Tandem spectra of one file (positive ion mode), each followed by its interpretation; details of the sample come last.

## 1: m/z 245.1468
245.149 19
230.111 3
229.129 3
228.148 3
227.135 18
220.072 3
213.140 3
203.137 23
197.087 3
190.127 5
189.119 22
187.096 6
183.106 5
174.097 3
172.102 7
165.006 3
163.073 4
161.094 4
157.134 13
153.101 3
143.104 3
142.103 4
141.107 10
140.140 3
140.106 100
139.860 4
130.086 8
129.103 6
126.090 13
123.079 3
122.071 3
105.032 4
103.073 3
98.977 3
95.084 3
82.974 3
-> Tentative composition C11H21N2O4+. This scan alone may not settle the call. Observed at 1.3 min.
Peak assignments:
  126.090 = C7H12NO+
  129.103 = C6H13N2O+
  130.086 = C6H12NO2+
  140.106 = C8H14NO+
  157.134 = C8H17N2O+ (loss of C3H4O3)
  187.096 = C9H15O4+ (loss of C2H6N2)
  203.137 = C9H19N2O3+ (loss of C2H2O)
  227.135 = C11H19N2O3+ (loss of H2O)
  245.149 = precursor

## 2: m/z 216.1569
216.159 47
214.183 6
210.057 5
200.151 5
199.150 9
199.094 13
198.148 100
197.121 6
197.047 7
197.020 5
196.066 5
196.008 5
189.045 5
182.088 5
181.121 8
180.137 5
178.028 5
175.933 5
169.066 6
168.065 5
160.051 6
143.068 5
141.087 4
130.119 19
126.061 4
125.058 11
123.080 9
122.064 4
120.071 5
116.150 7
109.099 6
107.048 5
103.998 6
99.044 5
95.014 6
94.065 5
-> Tentative composition C11H22NO3+. This scan alone may not settle the call. Observed at 2.2 min.
Peak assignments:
  94.065 = C6H8N+
  95.014 = C5H3O2+
  99.044 = C5H7O2+
  107.048 = C7H7O+
  109.099 = C8H13+
  123.080 = C8H11O+ (loss of C3H11NO2)
  143.068 = C7H11O3+ (loss of C4H11N)
  180.137 = C11H18NO+ (loss of 2 H2O)
  181.121 = C11H17O2+ (loss of H2O + NH3)
  198.148 = C11H20NO2+ (loss of H2O)
  216.159 = precursor

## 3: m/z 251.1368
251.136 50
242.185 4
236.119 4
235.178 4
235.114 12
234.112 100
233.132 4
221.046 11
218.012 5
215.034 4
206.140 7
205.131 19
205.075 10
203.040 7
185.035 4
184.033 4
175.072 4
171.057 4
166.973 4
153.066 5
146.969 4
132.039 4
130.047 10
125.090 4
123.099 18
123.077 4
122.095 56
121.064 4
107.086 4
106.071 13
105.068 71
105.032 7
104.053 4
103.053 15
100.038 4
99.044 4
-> C13H19N2O3+; most likely C13H18N2O3 as [M+H]+. No structure assigned. Observed at 2.2 min.
Chance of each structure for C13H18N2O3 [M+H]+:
  0.14 5-amino-5-oxo-2-(2-phenylethylamino)pentanoic acid, NC(=O)CCC(NCCc1ccccc1)C(=O)O
  0.05 2-amino-5-oxo-5-(2-phenylethylamino)pentanoic acid, NC(CCC(=O)NCCc1ccccc1)C(=O)O (in silico)
  0.81 other
Peak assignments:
  100.038 = C4H6NO2+
  103.053 = C8H7+
  105.032 = C7H5O+
  105.068 = C8H9+
  107.086 = C8H11+
  121.064 = C8H9O+
  122.095 = C8H12N+
  123.077 = C3H11N2O3+
  153.066 = C7H9N2O2+ (loss of C6H10O)
  205.131 = C12H17N2O+ (loss of CH2O2)
  234.112 = C13H16NO3+ (loss of NH3)
  251.136 = precursor

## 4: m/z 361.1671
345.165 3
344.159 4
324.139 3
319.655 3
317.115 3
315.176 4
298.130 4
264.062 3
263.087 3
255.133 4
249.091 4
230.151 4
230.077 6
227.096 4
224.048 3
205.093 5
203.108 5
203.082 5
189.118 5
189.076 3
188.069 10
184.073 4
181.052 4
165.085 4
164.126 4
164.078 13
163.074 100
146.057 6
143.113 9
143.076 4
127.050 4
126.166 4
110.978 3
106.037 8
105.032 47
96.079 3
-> Tentative composition C20H25O6+. Another ion of the same compound would help confirm this. Observed at 1.2 min.
Peak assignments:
  105.032 = C7H5O+
  163.074 = C10H11O2+
  203.108 = C13H15O2+

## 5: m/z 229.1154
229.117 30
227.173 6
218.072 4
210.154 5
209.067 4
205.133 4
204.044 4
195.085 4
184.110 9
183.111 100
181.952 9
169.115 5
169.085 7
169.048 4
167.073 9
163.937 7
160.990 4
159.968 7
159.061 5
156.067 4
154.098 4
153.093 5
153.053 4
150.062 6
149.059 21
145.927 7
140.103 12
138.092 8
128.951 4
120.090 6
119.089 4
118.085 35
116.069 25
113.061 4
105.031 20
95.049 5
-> C10H17N2O4+; most likely C10H16N2O4 as [M+H]+. No structure assigned. Class: Carboxylic acids and derivatives. This scan alone may not settle the call. Observed at 1.4 min.
Chance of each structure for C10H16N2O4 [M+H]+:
  0.26 Pyroglutamylvaline, CC(C)C(NC(=O)C1CCC(=O)N1)C(=O)O
  0.09 3-(3,6-dioxo-5-propan-2-ylpiperazin-2-yl)propanoic acid, CC(C)C1NC(=O)C(CCC(=O)O)NC1=O
  0.65 other
Peak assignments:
  95.049 = C6H7O+
  105.031 = C7H5O+
  116.069 = C5H10NO2+
  118.085 = C5H12NO2+
  138.092 = C8H12NO+ (loss of C2H5NO3)
  149.059 = C9H9O2+ (loss of CH8N2O2)
  153.053 = C8H9O3+ (loss of C2H8N2O)
  169.048 = C8H9O4+ (loss of C2H8N2)
  169.085 = C9H13O3+ (loss of CH4N2O)
  183.111 = C9H15N2O2+ (loss of CH2O2)
  229.117 = precursor

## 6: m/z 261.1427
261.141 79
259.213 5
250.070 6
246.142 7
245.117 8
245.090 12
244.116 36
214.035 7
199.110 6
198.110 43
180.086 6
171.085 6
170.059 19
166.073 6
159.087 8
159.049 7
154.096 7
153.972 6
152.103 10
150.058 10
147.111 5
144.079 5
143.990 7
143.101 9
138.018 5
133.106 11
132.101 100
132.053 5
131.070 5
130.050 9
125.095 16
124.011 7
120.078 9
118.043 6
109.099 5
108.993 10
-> Tentatively gamma-Glutamylleucine, CC(C)CC(NC(=O)CCC(N)C(=O)O)C(=O)O or a related isomer (C11H20N2O5, [M+H]+). Observed at 1.5 min.
Chance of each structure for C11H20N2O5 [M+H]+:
  0.31 gamma-Glutamylleucine, CC(C)CC(NC(=O)CCC(N)C(=O)O)C(=O)O
  0.14 gamma-Glu-Ile, CCC(C)C(NC(=O)CCC(N)C(=O)O)C(=O)O
  0.07 2-[[(4S)-4-amino-4-carboxybutanoyl]amino]hexanoic acid, CCCCC(NC(=O)CCC(N)C(=O)O)C(=O)O
  0.48 other
Peak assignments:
  109.099 = C8H13+
  125.095 = C8H13O+
  130.050 = C5H8NO3+
  131.070 = C6H11O3+
  132.101 = C6H14NO2+
  138.018 = C6H4NO3+
  144.079 = C10H10N+
  147.111 = C6H15N2O2+
  180.086 = C6H14NO5+ (loss of C5H7N)
  198.110 = C10H16NO3+ (loss of CH5NO2)
  244.116 = C11H18NO5+ (loss of NH3)
  261.141 = precursor

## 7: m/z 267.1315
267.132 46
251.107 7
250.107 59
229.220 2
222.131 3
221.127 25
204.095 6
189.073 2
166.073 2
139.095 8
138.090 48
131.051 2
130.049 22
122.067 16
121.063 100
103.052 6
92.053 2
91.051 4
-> C13H19N2O4+; most likely C13H18N2O4 as [M+H]+. No structure assigned. Observed at 1.0 min.
Chance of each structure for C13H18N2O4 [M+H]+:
  0.14 gamma-glutamyltyramine, NC(CCC(=O)NCCc1ccc(O)cc1)C(=O)O
  0.08 NC(=O)CCC(NCCc1ccc(O)cc1)C(=O)O
  0.78 other
Peak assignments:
  91.051 = C2H7N2O2+
  103.052 = C8H7+
  121.063 = C8H9O+
  130.049 = C5H8NO3+
  138.090 = C8H12NO+
  221.127 = C12H17N2O2+ (loss of CH2O2)
  250.107 = C13H16NO4+ (loss of NH3)
  267.132 = precursor

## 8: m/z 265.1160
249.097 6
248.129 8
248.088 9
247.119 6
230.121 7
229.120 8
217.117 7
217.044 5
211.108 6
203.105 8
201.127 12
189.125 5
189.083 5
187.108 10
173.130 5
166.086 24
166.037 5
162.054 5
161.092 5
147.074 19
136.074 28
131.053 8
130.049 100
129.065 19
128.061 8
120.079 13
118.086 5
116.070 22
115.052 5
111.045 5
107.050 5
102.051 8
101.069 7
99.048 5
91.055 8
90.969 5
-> Tentatively Phenylacetylglutamine, NC(=O)CCC(NC(=O)Cc1ccccc1)C(=O)O (C13H16N2O4, [M+H]+). Class: Carboxylic acids and derivatives. Observed at 2.1 min.
Chance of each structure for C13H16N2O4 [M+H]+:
  0.57 Phenylacetylglutamine, NC(=O)CCC(NC(=O)Cc1ccccc1)C(=O)O
  0.43 other
Peak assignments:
  91.055 = C7H7+
  101.069 = C4H9N2O+
  107.050 = C7H7O+
  111.045 = C6H7O2+
  115.052 = C9H7+
  116.070 = C5H10NO2+
  118.086 = C5H12NO2+
  120.079 = C8H10N+
  129.065 = C5H9N2O2+
  130.049 = C5H8NO3+
  136.074 = C8H10NO+
  147.074 = C5H11N2O3+
  161.092 = C6H13N2O3+
  162.054 = C9H8NO2+
  166.086 = C9H12NO2+ (loss of C4H5NO2)
  211.108 = C10H15N2O3+ (loss of C3H2O)
  248.088 = C13H14NO4+ (loss of NH3)

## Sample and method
Sample origin: Homo sapiens
Instrument: maXis
Study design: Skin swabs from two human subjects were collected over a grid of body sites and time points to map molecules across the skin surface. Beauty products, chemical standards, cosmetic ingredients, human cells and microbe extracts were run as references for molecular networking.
Sample: material: skin swab
Study: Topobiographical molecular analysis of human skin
